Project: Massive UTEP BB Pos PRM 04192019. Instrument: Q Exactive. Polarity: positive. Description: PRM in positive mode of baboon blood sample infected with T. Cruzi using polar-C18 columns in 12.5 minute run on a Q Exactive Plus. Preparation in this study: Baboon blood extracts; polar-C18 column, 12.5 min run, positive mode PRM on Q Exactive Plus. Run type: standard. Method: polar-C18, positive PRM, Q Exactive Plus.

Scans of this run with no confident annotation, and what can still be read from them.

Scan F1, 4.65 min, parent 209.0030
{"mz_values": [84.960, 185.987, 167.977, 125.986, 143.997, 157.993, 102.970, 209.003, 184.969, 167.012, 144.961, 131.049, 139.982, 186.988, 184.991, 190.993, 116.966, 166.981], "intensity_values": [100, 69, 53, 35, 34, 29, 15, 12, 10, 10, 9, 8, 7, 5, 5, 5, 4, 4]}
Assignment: Reads as inorganic or metal-containing ion. Estimated probability 0.80.

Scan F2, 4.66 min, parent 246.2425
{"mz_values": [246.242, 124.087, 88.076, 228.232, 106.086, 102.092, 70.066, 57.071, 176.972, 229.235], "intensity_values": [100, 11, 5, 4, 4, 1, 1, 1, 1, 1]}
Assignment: The ion is C14H32NO2+. Estimated probability 1.00.
Assigned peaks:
  57.071 C4H9+
  228.232 C14H30NO+ loss of H2O
  246.242 C14H32NO2+ (precursor)

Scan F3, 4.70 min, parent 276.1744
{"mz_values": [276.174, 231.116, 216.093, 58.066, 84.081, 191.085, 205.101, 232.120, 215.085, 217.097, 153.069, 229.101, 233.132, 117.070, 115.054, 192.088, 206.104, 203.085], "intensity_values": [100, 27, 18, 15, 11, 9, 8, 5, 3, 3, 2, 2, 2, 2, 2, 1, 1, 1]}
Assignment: Likely cyclobenzaprine, CN(C)CCC=C1c2ccccc2C=Cc2ccccc21 (C20H21N, [M+H]+). Estimated probability 0.75.
Candidates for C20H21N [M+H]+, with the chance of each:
  cyclobenzaprine, CN(C)CCC=C1c2ccccc2C=Cc2ccccc21 75%
  none of these 25%
Assigned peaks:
  58.066 C3H8N+ dimethyliminium
  84.081 C5H10N+
  115.054 C9H7+
  117.070 C9H9+
  153.069 C12H9+
  191.085 C15H11+ loss of C5H11N
  203.085 C16H11+ (piece *C=C1c2ccccc2C=Cc2ccccc21)
  205.101 C16H13+ (piece *C=C1c2ccccc2C=Cc2ccccc21)
  216.093 C17H12+•
  231.116 C18H15+ loss of C2H7N
  233.132 C18H17+ loss of C2H5N
  276.174 C20H22N+ (precursor)

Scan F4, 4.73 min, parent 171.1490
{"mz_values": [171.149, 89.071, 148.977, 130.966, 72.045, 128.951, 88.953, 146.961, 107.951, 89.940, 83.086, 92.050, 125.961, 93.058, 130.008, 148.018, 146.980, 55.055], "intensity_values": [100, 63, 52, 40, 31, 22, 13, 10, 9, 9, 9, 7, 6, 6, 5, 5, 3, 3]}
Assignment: [M+H]+ of C9H18N2O; best candidate, uncertain: 3-Cyclohexyl-1,1-dimethylurea, CN(C)C(=O)NC1CCCCC1.

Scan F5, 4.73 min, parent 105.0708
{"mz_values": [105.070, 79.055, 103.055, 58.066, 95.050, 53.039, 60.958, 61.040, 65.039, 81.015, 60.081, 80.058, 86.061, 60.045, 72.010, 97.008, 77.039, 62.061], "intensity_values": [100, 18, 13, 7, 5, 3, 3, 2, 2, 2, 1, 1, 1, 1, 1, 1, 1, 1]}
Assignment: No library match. No confident formula. By mass alone: 103.055 C8H7+, 79.055 C6H7+, 65.039 C5H5+, 53.039 C4H5+.

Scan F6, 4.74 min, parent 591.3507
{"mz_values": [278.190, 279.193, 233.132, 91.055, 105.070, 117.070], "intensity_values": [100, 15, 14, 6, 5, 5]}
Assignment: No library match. No confident formula. By mass alone: 105.070 C8H9+, 91.055 C7H7+.

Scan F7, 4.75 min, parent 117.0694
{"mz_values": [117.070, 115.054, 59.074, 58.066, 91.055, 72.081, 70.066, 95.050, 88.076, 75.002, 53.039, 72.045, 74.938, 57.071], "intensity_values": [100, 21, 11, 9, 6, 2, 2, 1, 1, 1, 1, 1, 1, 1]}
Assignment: The ion is C9H9+.

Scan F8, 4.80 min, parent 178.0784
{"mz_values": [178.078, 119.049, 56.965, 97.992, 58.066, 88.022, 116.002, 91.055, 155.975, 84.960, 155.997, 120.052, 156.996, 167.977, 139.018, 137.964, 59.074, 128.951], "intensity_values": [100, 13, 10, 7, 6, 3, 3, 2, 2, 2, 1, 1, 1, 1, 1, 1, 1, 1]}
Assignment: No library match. No confident formula.
